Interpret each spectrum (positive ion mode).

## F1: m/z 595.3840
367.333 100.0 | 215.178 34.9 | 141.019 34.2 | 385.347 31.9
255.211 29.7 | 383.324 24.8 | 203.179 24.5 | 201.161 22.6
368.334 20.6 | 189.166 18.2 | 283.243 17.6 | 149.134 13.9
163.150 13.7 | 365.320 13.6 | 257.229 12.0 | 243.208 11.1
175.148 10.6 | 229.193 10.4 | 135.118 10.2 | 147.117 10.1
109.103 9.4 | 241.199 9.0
Best ion formula, uncertain: C33H55O9+. A better scan would help confirm this. RT = 5.9 min.
Peak formulas, by exact mass: 135.118 C10H15+; 141.019 C6H5O4+; 147.117 C11H15+; 149.134 C11H17+; 175.148 C13H19+; 189.166 C14H21+; 203.179 C15H23+; 215.178 C16H23+; 229.193 C17H25+; 243.208 C18H27+; 255.211 C19H27+; 257.229 C19H29+; 283.243 C21H31+; 365.320 C27H41+; 367.333 C27H43+; 385.347 C27H45O+

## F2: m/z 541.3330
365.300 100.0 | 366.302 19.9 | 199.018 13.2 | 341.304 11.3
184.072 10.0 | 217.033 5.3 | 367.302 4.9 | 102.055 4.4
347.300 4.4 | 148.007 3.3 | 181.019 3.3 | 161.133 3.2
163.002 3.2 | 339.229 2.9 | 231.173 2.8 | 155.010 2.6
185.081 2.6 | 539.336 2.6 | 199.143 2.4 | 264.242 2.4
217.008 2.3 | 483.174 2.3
Best ion formula, uncertain: C27H50NaO9+. RT = 6.6 min.
Peak formulas, by exact mass: 341.304 C21H41O3+; 365.300 C21H42NaO3+

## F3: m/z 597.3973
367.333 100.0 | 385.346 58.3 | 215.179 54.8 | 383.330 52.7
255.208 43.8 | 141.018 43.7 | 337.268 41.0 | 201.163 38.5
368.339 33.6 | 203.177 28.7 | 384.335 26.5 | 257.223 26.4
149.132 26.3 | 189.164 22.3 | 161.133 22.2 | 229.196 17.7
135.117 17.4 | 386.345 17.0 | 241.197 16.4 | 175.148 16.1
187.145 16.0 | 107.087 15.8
Best ion formula, uncertain: C33H57O9+. A better scan would help confirm this. RT = 5.9 min.
Peak formulas, by exact mass: 107.087 C8H11+; 135.117 C10H15+; 141.018 C6H5O4+; 149.132 C11H17+; 161.133 C12H17+; 175.148 C13H19+; 189.164 C14H21+; 201.163 C15H21+; 203.177 C15H23+; 215.179 C16H23+; 229.196 C17H25+; 241.197 C18H25+; 255.208 C19H27+; 257.223 C19H29+; 367.333 C27H43+; 383.330 C27H43O+; 385.346 C27H45O+

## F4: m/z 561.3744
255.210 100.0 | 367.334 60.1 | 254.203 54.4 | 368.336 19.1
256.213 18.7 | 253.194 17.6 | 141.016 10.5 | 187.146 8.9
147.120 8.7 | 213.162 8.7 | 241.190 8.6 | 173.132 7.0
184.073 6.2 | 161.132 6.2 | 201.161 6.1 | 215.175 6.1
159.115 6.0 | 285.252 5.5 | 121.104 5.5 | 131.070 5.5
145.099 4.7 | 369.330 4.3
Best ion formula, uncertain: C33H53O7+. RT = 6.9 min.
Chance of each structure for C33H52O7 [M+H]+: Vitamin D3 glucosiduronate, C=C1CCC(OC2OC(C(=O)O)C(O)C(O)C2O)CC1=CC=C1CCCC2(C)C1CCC2C(C)CCCC(C)C (18%); none of these (82%)
Peak formulas, by exact mass: 131.070 C6H11O3+; 141.016 C6H5O4+; 159.115 C12H15+; 161.132 C12H17+; 173.132 C13H17+; 187.146 C14H19+; 213.162 C16H21+; 253.194 C19H25+; 255.210 C19H27+; 367.334 C27H43+

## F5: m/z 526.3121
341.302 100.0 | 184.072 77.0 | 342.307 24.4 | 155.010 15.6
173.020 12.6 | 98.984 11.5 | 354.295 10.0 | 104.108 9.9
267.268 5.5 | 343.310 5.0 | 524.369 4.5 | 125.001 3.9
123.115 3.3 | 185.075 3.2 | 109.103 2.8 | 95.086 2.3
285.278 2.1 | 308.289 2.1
A weak lead: LPS 18:0, C24H48NO9P, [M+H]+. RT = 6.5 min.
Peak formulas, by exact mass: 98.984 H4O4P+; 104.108 C5H14NO+; 155.010 C3H8O5P+; 173.020 C3H10O6P+; 184.072 C5H15NO4P+; 267.268 C18H35O+; 341.302 C21H41O3+

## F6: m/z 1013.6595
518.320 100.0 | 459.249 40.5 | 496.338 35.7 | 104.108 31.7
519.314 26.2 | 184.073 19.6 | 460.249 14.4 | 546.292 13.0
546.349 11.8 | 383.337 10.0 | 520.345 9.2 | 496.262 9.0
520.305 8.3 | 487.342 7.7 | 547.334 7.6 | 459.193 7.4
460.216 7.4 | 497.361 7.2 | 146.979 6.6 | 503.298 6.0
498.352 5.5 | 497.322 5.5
Best ion formula, uncertain: C48H100N2NaO14P2+. Another ion of the same compound would help confirm this. RT = 5.9 min.
Peak formulas, by exact mass: 104.108 C5H14NO+

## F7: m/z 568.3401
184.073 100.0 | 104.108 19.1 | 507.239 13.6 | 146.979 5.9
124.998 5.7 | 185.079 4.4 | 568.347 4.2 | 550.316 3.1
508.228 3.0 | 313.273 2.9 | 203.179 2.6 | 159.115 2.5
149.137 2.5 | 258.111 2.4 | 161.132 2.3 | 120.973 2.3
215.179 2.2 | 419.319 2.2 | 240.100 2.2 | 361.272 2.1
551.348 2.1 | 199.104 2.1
Likely the lipid LPC 22:6 (C30H50NO7P, [M+H]+). RT = 5.8 min.
Peak formulas, by exact mass: 104.108 C5H14NO+; 124.998 C2H6O4P+

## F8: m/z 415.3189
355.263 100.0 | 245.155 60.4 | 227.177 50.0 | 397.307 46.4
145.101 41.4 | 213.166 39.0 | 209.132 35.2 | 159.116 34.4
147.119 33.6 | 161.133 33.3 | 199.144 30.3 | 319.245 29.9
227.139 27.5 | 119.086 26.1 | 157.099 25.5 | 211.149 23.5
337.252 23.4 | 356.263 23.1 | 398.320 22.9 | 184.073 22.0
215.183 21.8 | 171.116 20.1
[M+H-2H2O]+ of C27H46O5; a weak lead is CC(C)OC(=O)CCC(C)C1CCC2C3C(O)CC4CC(O)CCC4(C)C3CC(O)C12C or something close to it. RT = 6.2 min.
Chance of each structure for C27H46O5 [M+H-2H2O]+: CC(C)OC(=O)CCC(C)C1CCC2C3C(O)CC4CC(O)CCC4(C)C3CC(O)C12C (39%); CCCOC(=O)CCC(C)C1CCC2C3C(O)CC4CC(O)CCC4(C)C3CC(O)C12C (12%); CC(C)OC1CCC2(C)C(C1)CC(O)C1C2CC(O)C2(C)C(C(C)CCC(=O)O)CCC12 (6%); none of these (43%)
Peak formulas, by exact mass: 119.086 C9H11+; 145.101 C11H13+; 159.116 C12H15+; 161.133 C12H17+; 171.116 C13H15+; 209.132 C16H17+; 211.149 C16H19+; 213.166 C16H21+; 227.177 C17H23+; 245.155 C16H21O2+; 319.245 C24H31+; 337.252 C24H33O+; 355.263 C24H35O2+; 397.307 C27H41O2+

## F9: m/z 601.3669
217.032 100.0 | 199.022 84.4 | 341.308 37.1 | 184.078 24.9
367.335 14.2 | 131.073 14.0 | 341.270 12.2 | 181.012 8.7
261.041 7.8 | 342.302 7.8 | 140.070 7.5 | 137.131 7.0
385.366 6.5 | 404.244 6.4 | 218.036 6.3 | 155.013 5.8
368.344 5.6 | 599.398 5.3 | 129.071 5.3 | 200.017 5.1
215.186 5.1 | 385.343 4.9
Best ion formula, uncertain: C33H54NaO8+. A better scan would help confirm this. RT = 6.6 min.
Peak formulas, by exact mass: 129.071 C10H9+; 261.041 C13H9O6+; 341.308 C21H41O3+; 385.366 C24H49O3+

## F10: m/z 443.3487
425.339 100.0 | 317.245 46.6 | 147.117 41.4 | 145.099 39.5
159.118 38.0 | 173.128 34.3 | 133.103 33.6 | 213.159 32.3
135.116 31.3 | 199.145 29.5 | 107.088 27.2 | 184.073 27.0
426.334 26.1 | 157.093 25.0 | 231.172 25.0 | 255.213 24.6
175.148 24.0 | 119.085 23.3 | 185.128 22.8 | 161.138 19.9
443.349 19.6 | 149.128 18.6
Best ion formula, uncertain: C29H47O3+. Much of the strong signal is not assigned to this ion. RT = 6.3 min

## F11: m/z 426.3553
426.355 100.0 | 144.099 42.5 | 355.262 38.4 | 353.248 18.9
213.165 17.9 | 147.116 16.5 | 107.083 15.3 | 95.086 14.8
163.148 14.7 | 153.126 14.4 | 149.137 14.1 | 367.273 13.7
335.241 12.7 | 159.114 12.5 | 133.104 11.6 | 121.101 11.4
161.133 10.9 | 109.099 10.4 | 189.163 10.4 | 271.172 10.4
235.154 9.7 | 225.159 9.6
Ion formula C25H48NO4+; adduct and structure open. A better scan would help confirm this. RT = 6.2 min

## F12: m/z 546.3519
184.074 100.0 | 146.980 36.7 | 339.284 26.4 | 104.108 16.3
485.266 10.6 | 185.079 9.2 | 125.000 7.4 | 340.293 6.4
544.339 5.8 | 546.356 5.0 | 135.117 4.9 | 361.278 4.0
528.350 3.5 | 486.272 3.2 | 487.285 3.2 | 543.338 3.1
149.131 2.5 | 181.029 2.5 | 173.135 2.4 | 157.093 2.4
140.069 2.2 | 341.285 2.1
A weak lead: LPC 20:3, C28H52NO7P, [M+H]+. RT = 6.0 min.
Peak formulas, by exact mass: 104.108 C5H14NO+; 125.000 C2H6O4P+; 135.117 C10H15+; 546.356 C28H53NO7P+ (precursor)

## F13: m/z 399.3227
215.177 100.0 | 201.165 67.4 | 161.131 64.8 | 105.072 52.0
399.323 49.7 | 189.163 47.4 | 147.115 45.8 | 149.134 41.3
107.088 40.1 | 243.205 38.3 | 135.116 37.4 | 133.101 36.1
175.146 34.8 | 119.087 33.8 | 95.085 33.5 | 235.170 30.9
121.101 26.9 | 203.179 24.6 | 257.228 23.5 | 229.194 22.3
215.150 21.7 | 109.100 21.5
Likely formula C27H46O4 ([M+H-2H2O]+, ion C27H43O2+). RT = 6.4 min.
Chance of each structure for C27H46O4 [M+H-2H2O]+: 3beta,7beta-Dihydroxy-5beta-cholestan-26-oic acid, CC(CCCC(C)C1CCC2C3C(O)CC4CC(O)CCC4(C)C3CCC12C)C(=O)O (39%); 7beta-isopropylchenodeoxycholic acid, CC(CCC(=O)O)C1CCC2C3C(CCC12C)C1(C)CCC(O)CC1CC3(O)C(C)C (5%); 3beta,12alpha-Dihydroxy-5beta-cholestan-26-oic acid, CC(CCCC(C)C1CCC2C3CCC4CC(O)CCC4(C)C3CC(O)C12C)C(=O)O (3%); none of these (53%)
Peak formulas, by exact mass: 95.085 C7H11+; 105.072 C8H9+; 109.100 C8H13+; 119.087 C9H11+; 121.101 C9H13+; 133.101 C10H13+; 135.116 C10H15+; 147.115 C11H15+; 161.131 C12H17+; 175.146 C13H19+; 189.163 C14H21+; 201.165 C15H21+; 203.179 C15H23+; 215.177 C16H23+; 229.194 C17H25+; 235.170 C15H23O2+; 257.228 C19H29+; 399.323 C27H43O2+ (precursor)

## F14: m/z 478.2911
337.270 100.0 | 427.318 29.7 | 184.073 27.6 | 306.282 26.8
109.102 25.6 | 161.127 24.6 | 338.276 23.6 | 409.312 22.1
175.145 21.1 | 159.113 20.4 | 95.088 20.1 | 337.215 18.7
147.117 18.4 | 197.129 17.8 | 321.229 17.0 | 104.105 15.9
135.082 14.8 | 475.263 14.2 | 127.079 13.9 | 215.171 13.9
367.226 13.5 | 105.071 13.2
Best ion formula, uncertain: C23H45NO7P+. RT = 5.8 min.
Peak formulas, by exact mass: 105.071 C8H9+; 109.102 C8H13+; 147.117 C11H15+; 184.073 C5H15NO4P+; 197.129 C8H22O3P+; 306.282 C20H36NO+; 337.215 C16H34O5P+; 337.270 C21H37O3+; 367.226 C17H36O6P+

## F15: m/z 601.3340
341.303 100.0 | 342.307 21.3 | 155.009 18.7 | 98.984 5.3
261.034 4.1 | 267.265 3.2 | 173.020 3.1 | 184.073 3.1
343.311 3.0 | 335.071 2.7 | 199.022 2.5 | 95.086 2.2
Likely the lipid LPI 18:0 (C27H53O12P, [M+H]+). RT = 6.7 min.
Peak formulas, by exact mass: 98.984 H4O4P+; 155.009 C3H8O5P+; 341.303 C21H41O3+

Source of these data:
Source given for the study: animalia
Mass spectrometer: maXis
Preparation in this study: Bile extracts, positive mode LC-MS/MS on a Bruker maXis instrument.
Method: positive mode LC-MS/MS, maXis
Material: bile
Study: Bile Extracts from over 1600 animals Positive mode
Keywords: Bile Acids, Animals, Bile Salts
